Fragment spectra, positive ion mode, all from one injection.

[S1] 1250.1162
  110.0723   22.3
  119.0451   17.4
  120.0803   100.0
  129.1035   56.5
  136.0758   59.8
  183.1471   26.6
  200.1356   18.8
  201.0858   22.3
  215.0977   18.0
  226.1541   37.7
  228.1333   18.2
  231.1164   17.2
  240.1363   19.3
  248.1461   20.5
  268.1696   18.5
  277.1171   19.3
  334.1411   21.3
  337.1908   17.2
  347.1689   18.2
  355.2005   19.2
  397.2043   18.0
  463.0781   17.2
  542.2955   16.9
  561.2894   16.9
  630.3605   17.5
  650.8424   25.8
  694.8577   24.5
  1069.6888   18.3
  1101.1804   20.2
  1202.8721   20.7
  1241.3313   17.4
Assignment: Low-mass fragments fit 136.0758 C8H10NO+, 120.0803 C8H10N+. Commonly read as 136.0758 (tyrosine immonium), 120.0803 (phenylalanine immonium), though other structures fit. RT = 412 s

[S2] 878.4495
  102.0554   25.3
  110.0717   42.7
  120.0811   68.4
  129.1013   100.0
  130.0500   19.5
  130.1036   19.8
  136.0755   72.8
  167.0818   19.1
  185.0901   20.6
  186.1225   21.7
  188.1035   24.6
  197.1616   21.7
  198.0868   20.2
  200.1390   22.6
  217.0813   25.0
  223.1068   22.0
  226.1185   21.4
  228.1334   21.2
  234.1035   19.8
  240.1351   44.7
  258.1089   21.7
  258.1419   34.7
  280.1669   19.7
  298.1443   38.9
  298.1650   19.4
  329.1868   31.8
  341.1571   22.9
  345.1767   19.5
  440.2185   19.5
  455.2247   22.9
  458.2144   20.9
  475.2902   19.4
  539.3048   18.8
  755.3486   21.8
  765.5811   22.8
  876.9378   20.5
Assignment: Low-mass fragments fit 130.0500 C5H8NO3+, 120.0811 C8H10N+, 102.0554 C4H8NO2+. Commonly read as 120.0811 (phenylalanine immonium), though other structures fit. RT = 415 s

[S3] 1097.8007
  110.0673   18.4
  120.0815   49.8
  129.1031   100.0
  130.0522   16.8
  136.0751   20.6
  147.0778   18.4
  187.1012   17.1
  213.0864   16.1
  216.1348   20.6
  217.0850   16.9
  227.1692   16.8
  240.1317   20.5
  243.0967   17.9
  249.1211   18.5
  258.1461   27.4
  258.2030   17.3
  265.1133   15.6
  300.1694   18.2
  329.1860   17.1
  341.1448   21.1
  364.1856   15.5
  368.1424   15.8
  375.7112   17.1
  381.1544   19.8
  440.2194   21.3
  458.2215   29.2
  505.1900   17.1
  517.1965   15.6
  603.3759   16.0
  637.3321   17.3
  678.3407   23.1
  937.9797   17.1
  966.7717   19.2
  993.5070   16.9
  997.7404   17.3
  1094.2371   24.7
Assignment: Low-mass fragments fit 129.1031 C6H13N2O+, 120.0815 C8H10N+. Commonly read as 120.0815 (phenylalanine immonium), though other structures fit. RT = 414 s

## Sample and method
Organism or sample type: Mus musculus
Instrument: maXis
Preparation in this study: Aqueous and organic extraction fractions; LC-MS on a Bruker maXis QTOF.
Extract: aqueous
Data set: Mouse dataset
